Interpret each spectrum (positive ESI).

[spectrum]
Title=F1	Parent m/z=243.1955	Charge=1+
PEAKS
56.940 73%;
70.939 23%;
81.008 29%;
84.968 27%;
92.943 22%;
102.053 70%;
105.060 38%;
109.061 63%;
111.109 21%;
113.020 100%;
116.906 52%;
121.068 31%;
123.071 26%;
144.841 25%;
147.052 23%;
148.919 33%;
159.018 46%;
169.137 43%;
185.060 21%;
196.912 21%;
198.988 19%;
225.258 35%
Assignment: Best ion formula, uncertain: C14H27O3+. This ion alone may not settle the call. Some main peaks are unassigned, so the spectrum may be mixed. It comes off at 3456 s.

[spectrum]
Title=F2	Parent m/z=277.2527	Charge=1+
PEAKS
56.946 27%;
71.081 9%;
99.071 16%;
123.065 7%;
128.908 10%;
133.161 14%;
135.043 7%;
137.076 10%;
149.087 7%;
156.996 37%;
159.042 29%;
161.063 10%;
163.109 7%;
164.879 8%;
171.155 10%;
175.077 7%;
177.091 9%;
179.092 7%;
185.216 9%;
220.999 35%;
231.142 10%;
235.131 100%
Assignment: Best ion formula, uncertain: C19H33O+. Some main peaks are unassigned, so the spectrum may be mixed. It comes off at 3456 s.

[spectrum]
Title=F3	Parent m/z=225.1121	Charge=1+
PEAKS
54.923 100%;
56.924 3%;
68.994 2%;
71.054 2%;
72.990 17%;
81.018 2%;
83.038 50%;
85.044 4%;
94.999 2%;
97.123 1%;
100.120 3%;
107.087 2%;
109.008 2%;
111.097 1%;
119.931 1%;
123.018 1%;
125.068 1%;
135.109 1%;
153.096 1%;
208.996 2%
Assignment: Composition C12H17O4+; not identified further. A better scan would help confirm this. Some main peaks are unassigned, so the spectrum may be mixed. It comes off at 3457 s.

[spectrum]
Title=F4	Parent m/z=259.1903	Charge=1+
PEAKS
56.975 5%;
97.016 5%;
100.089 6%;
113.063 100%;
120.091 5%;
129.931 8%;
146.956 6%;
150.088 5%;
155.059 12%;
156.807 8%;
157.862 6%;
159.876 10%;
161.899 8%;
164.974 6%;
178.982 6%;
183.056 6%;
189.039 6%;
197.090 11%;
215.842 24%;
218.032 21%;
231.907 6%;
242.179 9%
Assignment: Best ion formula, uncertain: C14H27O4+. Some main peaks are unassigned, so the spectrum may be mixed. It comes off at 3457 s.

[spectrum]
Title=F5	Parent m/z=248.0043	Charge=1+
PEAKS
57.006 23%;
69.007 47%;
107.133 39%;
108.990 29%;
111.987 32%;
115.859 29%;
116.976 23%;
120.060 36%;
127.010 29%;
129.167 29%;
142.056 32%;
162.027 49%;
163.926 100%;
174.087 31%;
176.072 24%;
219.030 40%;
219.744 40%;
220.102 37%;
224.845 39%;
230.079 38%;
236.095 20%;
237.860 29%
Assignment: No annotation. It comes off at 3457 s.

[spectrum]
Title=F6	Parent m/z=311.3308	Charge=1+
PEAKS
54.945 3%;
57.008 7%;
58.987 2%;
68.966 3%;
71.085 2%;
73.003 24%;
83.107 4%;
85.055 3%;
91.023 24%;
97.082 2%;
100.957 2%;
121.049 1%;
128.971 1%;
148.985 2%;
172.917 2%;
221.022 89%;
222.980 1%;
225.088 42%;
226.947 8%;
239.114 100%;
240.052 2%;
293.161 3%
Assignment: Reads as siloxane background ion. A better scan would help confirm this. It comes off at 3457 s.

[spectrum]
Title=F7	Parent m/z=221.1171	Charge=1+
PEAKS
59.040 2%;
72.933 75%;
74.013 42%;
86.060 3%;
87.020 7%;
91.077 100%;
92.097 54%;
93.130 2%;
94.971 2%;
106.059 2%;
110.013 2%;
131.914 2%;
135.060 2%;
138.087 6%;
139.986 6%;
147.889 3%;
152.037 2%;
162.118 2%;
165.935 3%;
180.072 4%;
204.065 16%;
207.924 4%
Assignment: Best ion formula, uncertain: C13H17O3+. This ion alone may not settle the call. Some main peaks are unassigned, so the spectrum may be mixed. It comes off at 3458 s.

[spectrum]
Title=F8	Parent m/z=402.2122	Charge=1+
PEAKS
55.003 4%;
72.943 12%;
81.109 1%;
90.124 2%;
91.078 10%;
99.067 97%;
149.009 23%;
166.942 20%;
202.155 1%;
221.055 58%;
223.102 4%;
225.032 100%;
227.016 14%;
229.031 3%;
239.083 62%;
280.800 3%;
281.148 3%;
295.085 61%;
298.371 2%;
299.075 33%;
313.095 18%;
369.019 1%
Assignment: Reads as siloxane background ion. A better scan would help confirm this. It comes off at 3458 s.

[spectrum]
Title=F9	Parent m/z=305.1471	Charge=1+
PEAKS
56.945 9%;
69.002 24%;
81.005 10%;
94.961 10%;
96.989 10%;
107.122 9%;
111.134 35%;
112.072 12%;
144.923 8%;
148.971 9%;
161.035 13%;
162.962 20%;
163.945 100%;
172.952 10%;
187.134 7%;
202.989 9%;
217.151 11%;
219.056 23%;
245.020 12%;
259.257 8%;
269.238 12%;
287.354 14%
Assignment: Best ion formula, uncertain: C14H22N2NaO4+. This ion alone may not settle the call. Some main peaks are unassigned, so the spectrum may be mixed. It comes off at 3458 s.

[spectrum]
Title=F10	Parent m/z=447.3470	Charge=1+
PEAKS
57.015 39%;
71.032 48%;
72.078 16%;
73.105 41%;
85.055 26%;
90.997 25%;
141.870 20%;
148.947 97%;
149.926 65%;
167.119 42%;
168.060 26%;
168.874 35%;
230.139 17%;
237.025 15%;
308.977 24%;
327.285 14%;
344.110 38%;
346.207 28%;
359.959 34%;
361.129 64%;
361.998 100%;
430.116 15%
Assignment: Composition C28H47O4+; not identified further. A better scan would help confirm this. Some main peaks are unassigned, so the spectrum may be mixed. It comes off at 3458 s.

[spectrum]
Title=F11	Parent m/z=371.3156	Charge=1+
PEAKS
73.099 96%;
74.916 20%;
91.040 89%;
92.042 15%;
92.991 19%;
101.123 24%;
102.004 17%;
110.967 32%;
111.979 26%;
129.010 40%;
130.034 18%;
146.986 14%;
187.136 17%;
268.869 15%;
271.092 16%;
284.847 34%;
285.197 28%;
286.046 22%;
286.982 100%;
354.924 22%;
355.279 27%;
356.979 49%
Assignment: Best ion formula, uncertain: C22H43O4+. This ion alone may not settle the call. Some main peaks are unassigned, so the spectrum may be mixed. It comes off at 3458 s.

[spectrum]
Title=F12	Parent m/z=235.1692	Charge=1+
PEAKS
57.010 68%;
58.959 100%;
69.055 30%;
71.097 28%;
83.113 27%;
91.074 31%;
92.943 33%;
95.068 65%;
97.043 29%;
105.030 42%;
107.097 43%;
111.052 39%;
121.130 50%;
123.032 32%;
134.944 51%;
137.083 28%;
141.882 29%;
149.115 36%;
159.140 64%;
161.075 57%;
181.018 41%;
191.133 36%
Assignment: Best ion formula, uncertain: C15H23O2+. Some main peaks are unassigned, so the spectrum may be mixed. It comes off at 3458 s.

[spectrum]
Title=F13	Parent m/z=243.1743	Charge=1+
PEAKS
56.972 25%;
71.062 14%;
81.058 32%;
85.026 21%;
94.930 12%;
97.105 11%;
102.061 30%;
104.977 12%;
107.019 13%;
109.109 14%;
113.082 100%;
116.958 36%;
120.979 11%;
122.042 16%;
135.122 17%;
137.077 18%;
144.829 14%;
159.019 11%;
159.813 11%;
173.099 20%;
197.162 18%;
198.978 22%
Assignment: No annotation. It comes off at 3459 s.

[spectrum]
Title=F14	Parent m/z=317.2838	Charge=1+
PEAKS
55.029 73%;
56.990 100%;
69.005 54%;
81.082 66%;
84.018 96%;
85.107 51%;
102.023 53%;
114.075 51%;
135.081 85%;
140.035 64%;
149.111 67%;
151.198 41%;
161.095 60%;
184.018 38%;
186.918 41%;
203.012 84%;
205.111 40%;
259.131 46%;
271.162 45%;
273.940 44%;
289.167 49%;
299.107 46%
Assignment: Not annotated. It comes off at 3459 s.

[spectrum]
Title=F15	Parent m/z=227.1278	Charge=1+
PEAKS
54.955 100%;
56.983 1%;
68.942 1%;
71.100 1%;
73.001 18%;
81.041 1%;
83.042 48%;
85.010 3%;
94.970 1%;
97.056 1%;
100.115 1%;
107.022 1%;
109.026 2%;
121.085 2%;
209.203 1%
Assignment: Composition C12H19O4+; not identified further. A better scan would help confirm this. Some main peaks are unassigned, so the spectrum may be mixed. It comes off at 3459 s.

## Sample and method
Organism or sample type: Homo sapiens
Mass spectrometer: Orbitrap Eclipse
Preparation in this study: NIST SRM 1950 plasma lipid extract, capillary nanoLC, nanoelectrospray, Orbitrap Eclipse; data-dependent MS/MS acquired in Orbitrap or linear ion trap.
Method: MS/MS in quadrupole linear ion trap
Material: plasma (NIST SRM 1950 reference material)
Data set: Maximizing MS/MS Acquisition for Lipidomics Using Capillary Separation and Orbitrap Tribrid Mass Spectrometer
Tags: lipidomics, nanoLC, tribrid instrument
